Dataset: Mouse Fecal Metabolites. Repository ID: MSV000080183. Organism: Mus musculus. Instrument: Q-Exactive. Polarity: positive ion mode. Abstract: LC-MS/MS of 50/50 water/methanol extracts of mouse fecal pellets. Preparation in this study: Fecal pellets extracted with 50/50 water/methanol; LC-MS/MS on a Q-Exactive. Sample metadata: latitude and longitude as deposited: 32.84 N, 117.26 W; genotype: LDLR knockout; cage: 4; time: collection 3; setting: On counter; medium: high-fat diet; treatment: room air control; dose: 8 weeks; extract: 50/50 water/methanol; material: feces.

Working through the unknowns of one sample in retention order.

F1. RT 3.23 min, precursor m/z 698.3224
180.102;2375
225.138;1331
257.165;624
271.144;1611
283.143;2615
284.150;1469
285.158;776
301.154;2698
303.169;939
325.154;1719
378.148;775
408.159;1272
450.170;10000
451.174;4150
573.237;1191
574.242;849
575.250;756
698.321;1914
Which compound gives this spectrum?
C35H48N5O8S+; most likely C35H47N5O8S as [M+H]+. No structure assigned. Likely class: Tetrapyrroles and derivatives.
Peak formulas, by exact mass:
- 180.102 C10H14NO2+
- 257.165 C16H21N2O+
- 303.169 C17H23N2O3+
- 573.237 C28H37N4O7S+
- 698.321 precursor

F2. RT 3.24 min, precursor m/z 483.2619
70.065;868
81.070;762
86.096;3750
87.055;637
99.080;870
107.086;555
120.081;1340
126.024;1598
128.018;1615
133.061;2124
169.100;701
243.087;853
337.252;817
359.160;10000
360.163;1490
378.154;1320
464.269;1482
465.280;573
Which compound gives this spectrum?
Small ions: 120.081 C8H10N+, 107.086 C8H11+, 87.055 C3H7N2O+, 86.096 C5H12N+, 81.070 C6H9+, 70.065 C4H8N+. Commonly read as 86.096 (leucine or isoleucine immonium), though other structures fit.

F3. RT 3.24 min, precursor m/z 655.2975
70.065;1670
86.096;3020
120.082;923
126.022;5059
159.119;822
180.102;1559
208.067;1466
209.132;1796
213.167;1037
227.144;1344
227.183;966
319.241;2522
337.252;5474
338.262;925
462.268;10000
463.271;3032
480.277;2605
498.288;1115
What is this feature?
C28H51N2O11S2+; most likely C28H47NO11S2 as [M+NH4]+. No structure assigned. Likely class: Steroids and steroid derivatives.
Peak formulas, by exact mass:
- 70.065 C4H8N+
- 86.096 C5H12N+
- 126.022 C2H8NO3S+
- 180.102 C10H14NO2+
- 213.167 C13H25S+
- 227.144 C16H19O+
- 227.183 C14H27S+

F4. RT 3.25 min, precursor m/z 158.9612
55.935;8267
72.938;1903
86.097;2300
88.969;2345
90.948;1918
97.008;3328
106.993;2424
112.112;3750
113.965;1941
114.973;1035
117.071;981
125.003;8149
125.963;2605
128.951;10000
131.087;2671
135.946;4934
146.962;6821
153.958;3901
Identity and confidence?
Likely inorganic or metal-containing ion.

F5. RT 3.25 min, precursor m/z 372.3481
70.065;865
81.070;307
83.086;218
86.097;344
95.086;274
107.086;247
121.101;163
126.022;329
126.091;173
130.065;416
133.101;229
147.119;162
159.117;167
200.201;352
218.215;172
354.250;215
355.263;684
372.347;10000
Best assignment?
Ion formula probably C22H46NO3+. This scan alone may not settle the call.
Peak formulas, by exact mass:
- 70.065 C4H8N+
- 81.070 C6H9+
- 83.086 C6H11+
- 86.097 C5H12N+
- 95.086 C7H11+
- 107.086 C8H11+
- 121.101 C9H13+
- 126.091 C7H12NO+
- 133.101 C10H13+
- 159.117 C12H15+
- 200.201 C12H26NO+
- 372.347 precursor

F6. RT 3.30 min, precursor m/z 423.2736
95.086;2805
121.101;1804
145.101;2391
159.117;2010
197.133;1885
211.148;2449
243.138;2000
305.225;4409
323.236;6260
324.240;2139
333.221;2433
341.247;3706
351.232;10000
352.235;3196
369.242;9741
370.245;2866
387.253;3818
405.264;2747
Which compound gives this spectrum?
Precursor loses H2O to 405.264, 2 H2O to 387.253, 3 H2O to 369.242. Small ions: 159.117 C12H15+, 145.101 C11H13+, 121.101 C9H13+, 95.086 C7H11+.

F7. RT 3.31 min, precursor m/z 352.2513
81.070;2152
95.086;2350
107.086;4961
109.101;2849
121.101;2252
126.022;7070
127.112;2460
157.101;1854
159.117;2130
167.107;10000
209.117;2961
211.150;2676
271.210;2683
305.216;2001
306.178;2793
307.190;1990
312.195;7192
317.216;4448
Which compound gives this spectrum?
C20H34NO4+; most likely C20H30O4 as [M+NH4]+. No structure assigned. This scan alone may not settle the call.
Chance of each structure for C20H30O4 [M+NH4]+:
- 9,13-Epidioxy-8(14)-abieten-18-oic acid, CC(C)C12C=C3CCC4C(C)(C(=O)O)CCCC4(C)C3(CC1)OO2 0.11
- something else 0.89
Peak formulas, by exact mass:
- 81.070 C6H9+
- 95.086 C7H11+
- 107.086 C8H11+
- 109.101 C8H13+
- 121.101 C9H13+
- 127.112 C8H15O+
- 157.101 C12H13+
- 159.117 C12H15+
- 167.107 C10H15O2+
- 209.117 C12H17O3+
- 307.190 C18H27O4+ (loss of C2H7N)

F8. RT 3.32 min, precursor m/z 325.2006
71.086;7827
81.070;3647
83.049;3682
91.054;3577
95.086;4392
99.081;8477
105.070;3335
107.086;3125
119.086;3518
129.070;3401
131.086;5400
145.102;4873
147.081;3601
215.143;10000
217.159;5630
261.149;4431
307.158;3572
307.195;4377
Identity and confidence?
Small ions: 145.102 C11H13+, 131.086 C10H11+, 129.070 C10H9+, 119.086 C9H11+, 107.086 C8H11+, 105.070 C8H9+, 95.086 C7H11+, 91.054 C7H7+, 81.070 C6H9+, 71.086 C5H11+. Commonly read as 91.054 (benzyl or tropylium), though other structures fit.

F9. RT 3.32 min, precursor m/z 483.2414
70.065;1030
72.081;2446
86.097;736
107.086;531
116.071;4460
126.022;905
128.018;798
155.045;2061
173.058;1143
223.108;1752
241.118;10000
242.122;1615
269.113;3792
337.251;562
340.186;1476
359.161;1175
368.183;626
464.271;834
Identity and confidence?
Small ions: 116.071 C5H10NO2+, 107.086 C8H11+, 86.097 C5H12N+, 72.081 C4H10N+, 70.065 C4H8N+.

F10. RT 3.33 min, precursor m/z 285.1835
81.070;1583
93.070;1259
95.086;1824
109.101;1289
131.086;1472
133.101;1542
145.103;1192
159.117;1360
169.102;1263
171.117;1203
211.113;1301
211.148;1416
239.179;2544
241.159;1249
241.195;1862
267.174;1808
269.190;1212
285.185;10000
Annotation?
Precursor loses H2O to 267.174, CO2 to 241.195, CH2O2 to 239.179. Small ions: 171.117 C13H15+, 169.102 C13H13+, 159.117 C12H15+, 133.101 C10H13+, 131.086 C10H11+, 109.101 C8H13+, 95.086 C7H11+, 93.070 C7H9+, 81.070 C6H9+.

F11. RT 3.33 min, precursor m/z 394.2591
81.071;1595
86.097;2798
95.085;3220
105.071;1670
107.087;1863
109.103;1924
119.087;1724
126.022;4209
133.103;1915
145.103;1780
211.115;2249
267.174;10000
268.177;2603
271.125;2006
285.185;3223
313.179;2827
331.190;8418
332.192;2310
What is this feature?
Ion formula probably C22H36NO5+.
Peak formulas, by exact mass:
- 81.071 C6H9+
- 95.085 C7H11+
- 105.071 C8H9+
- 107.087 C8H11+
- 267.174 C19H23O+
- 285.185 C19H25O2+
- 313.179 C20H25O3+ (loss of C2H11NO2)
- 331.190 C20H27O4+ (loss of C2H9NO)

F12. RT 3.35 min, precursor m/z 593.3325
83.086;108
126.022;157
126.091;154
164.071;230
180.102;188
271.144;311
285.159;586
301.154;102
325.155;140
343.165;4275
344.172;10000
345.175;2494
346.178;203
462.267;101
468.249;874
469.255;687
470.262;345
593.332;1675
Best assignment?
C33H45N4O6+; most likely C33H44N4O6 as [M+H]+. No structure assigned. Likely class: Tetrapyrroles and derivatives.
Chance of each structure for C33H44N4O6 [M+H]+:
- CCC1=C(C)C(Cc2[nH]c(C=C3N=C(CC4NC(=O)C(C)C4CC)C(C)=C3CCC(=O)O)c(CCC(=O)O)c2C)NC1=O (in silico) 0.16
- something else 0.84
Peak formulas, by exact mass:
- 285.159 C17H21N2O2+
- 343.165 C19H23N2O4+
- 468.249 C26H34N3O5+
- 469.255 C28H37O6+
- 593.332 precursor

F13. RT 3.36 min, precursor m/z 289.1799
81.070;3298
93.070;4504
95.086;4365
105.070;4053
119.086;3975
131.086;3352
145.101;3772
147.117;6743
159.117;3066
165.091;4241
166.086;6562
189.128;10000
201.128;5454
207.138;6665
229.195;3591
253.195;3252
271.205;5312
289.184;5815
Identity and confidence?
Small ions: 159.117 C12H15+, 147.117 C11H15+, 145.101 C11H13+, 131.086 C10H11+, 119.086 C9H11+, 105.070 C8H9+, 95.086 C7H11+, 93.070 C7H9+, 81.070 C6H9+. Tentative formulas, best first: C18H25O3+ 0.37.

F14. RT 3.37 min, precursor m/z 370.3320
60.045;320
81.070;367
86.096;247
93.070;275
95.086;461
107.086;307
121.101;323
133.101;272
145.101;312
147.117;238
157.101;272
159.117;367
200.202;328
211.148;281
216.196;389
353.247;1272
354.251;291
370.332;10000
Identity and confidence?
The ion is C22H44NO3+. This scan alone may not settle the call.
Peak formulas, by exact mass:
- 60.045 C2H6NO+
- 81.070 C6H9+
- 86.096 C5H12N+
- 93.070 C7H9+
- 95.086 C7H11+
- 107.086 C8H11+
- 121.101 C9H13+
- 133.101 C10H13+
- 145.101 C11H13+
- 147.117 C11H15+
- 157.101 C12H13+
- 159.117 C12H15+
- 200.202 C12H26NO+
- 216.196 C12H26NO2+
- 370.332 precursor

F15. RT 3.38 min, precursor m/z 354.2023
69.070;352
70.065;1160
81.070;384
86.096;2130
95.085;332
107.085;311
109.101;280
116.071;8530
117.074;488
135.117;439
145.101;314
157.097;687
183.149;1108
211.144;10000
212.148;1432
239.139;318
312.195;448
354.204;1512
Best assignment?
C17H28N3O5+; most likely C17H27N3O5 as [M+H]+. No structure assigned.
Peak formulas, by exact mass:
- 70.065 C4H8N+
- 86.096 C5H12N+
- 116.071 C5H10NO2+
- 135.117 C10H15+
- 157.097 C7H13N2O2+
- 183.149 C10H19N2O+
- 211.144 C11H19N2O2+
- 354.204 precursor

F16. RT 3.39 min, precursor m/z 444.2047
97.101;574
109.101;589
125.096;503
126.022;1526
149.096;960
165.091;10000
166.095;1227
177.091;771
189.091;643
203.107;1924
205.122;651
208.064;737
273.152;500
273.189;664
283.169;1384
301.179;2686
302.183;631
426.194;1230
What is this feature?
Precursor loses H2O to 426.194. Small ions: 109.101 C8H13+, 97.101 C7H13+.

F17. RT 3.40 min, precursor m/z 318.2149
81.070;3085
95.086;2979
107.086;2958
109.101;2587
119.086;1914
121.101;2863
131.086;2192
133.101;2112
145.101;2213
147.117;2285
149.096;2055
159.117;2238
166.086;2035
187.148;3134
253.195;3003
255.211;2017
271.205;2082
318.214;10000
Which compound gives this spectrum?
The ion is C20H29O3+. What was isolated is the M+1 isotope of that ion.

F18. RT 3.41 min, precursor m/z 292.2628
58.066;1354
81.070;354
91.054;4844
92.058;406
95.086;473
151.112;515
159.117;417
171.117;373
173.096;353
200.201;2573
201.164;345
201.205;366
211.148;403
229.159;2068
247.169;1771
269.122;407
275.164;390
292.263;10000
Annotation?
C19H34NO+; most likely C19H34NO as [M]+. No structure assigned.
Chance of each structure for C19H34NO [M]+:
- C[N+](C)(CCCCCCCCCCO)Cc1ccccc1 (in silico) 0.17
- something else 0.83
Peak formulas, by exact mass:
- 58.066 C3H8N+
- 81.070 C6H9+
- 91.054 C7H7+
- 95.086 C7H11+
- 151.112 C10H15O+
- 159.117 C12H15+
- 200.201 C12H26NO+ (loss of C7H8)
- 292.263 precursor

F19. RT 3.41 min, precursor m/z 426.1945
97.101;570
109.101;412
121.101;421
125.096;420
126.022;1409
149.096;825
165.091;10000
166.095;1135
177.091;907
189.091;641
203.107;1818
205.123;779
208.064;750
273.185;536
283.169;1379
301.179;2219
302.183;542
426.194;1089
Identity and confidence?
C21H32NO6S+; most likely C21H31NO6S as [M+H]+. No structure assigned.
Peak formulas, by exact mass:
- 97.101 C7H13+
- 109.101 C8H13+
- 121.101 C9H13+
- 125.096 C8H13O+
- 126.022 C2H8NO3S+
- 149.096 C10H13O+
- 165.091 C10H13O2+
- 177.091 C11H13O2+
- 189.091 C12H13O2+
- 203.107 C13H15O2+
- 205.123 C13H17O2+
- 208.064 C7H14NO4S+
- 273.185 C18H25O2+
- 283.169 C19H23O2+
- 301.179 C19H25O3+
- 426.194 precursor

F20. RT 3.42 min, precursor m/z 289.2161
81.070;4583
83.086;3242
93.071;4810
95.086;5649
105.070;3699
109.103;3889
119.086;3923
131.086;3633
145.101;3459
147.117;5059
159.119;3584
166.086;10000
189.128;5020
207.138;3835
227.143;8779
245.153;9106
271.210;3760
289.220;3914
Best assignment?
Ion formula probably C19H29O2+. This scan alone may not settle the call.
Peak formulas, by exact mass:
- 81.070 C6H9+
- 83.086 C6H11+
- 93.071 C7H9+
- 95.086 C7H11+
- 105.070 C8H9+
- 109.103 C8H13+
- 119.086 C9H11+
- 131.086 C10H11+
- 145.101 C11H13+
- 147.117 C11H15+
- 189.128 C13H17O+
- 207.138 C13H19O2+ (loss of C6H10)
- 227.143 C16H19O+ (loss of C3H10O)
- 245.153 C16H21O2+ (loss of C3H8)

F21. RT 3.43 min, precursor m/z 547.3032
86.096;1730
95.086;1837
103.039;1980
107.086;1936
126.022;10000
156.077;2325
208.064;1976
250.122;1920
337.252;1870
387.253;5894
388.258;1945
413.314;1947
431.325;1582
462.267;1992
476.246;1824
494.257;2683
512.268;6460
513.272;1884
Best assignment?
Ion formula probably C26H47N2O8S+. Another ion of the same compound would help confirm this.
Peak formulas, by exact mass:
- 86.096 C5H12N+
- 95.086 C7H11+
- 103.039 C4H7O3+
- 107.086 C8H11+
- 126.022 C2H8NO3S+
- 208.064 C7H14NO4S+
- 250.122 C17H16NO+
- 387.253 C24H35O4+
- 476.246 C26H38NO5S+ (loss of H9NO3)
- 494.257 C26H40NO6S+ (loss of 2 H2O + NH3)
- 512.268 C26H42NO7S+ (loss of H2O + NH3)

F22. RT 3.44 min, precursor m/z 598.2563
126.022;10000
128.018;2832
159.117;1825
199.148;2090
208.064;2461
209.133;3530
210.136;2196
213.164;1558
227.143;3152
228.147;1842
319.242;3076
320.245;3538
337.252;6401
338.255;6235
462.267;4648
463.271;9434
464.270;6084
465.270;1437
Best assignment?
Small ions: 159.117 C12H15+.

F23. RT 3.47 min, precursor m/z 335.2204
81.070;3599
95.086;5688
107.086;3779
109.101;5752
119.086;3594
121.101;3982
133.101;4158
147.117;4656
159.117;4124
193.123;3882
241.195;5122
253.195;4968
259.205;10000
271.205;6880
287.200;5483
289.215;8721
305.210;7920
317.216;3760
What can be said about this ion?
C20H31O4+; most likely C20H30O4 as [M+H]+. No structure assigned.
Peak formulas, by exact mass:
- 81.070 C6H9+
- 95.086 C7H11+
- 107.086 C8H11+
- 109.101 C8H13+
- 119.086 C9H11+
- 121.101 C9H13+
- 133.101 C10H13+
- 147.117 C11H15+
- 159.117 C12H15+
- 193.123 C12H17O2+
- 241.195 C18H25+ (loss of C2H6O4)
- 253.195 C19H25+ (loss of CH6O4)
- 259.205 C18H27O+ (loss of C2H4O3)
- 271.205 C19H27O+ (loss of CH2O2 + H2O)
- 287.200 C19H27O2+ (loss of CH4O2)
- 289.215 C19H29O2+ (loss of CH2O2)
- 305.210 C19H29O3+ (loss of CH2O)

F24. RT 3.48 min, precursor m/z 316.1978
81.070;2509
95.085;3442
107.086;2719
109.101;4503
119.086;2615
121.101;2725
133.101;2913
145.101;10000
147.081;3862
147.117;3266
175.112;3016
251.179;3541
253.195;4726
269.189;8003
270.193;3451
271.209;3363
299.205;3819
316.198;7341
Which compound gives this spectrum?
Ion formula probably C20H27O3+. What was isolated is the M+1 isotope of that ion.

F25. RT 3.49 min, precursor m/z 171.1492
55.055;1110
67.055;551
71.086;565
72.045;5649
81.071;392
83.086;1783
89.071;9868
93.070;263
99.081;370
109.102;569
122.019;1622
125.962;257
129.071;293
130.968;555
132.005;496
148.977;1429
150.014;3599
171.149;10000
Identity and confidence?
[M+H]+ of C9H18N2O; best candidate, uncertain: 3-Cyclohexyl-1,1-dimethylurea, CN(C)C(=O)NC1CCCCC1.
Chance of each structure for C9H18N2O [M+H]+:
- 3-Cyclohexyl-1,1-dimethylurea, CN(C)C(=O)NC1CCCCC1 0.62
- something else 0.38
Peak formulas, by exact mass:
- 55.055 C4H7+
- 67.055 C5H7+
- 71.086 C5H11+
- 72.045 C3H6NO+ (loss of C6H13N)
- 83.086 C6H11+ (loss of C3H8N2O)
- 89.071 C3H9N2O+ (loss of C6H10)
- 109.102 C8H13+ (loss of CH6N2O)
- 171.149 precursor
